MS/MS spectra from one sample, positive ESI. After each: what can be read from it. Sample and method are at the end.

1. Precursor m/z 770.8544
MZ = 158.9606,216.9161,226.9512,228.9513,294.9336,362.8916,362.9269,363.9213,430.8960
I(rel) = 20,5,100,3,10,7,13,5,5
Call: Probably not a sample metabolite as such: salt cluster ion, C11H7O18F6Na10+. (p = 0.90). Retention time: 11.1 min.

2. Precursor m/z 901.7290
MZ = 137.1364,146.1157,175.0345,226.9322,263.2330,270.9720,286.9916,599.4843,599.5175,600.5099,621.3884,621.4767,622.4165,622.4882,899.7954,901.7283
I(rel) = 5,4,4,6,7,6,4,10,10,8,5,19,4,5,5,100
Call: Tentative composition C59H97O6+. Retention time: 11.2 min.

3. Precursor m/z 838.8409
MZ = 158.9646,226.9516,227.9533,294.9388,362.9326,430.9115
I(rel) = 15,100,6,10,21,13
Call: Probably not a sample metabolite as such: salt cluster ion, C12H8O20F6Na11+. (p = 0.89). Retention time: 11.1 min.

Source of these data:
Source given for the study: animalia
Instrument: maXis
Preparation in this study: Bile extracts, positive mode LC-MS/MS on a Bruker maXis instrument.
Method: positive mode LC-MS/MS, maXis
Material: bile
Dataset: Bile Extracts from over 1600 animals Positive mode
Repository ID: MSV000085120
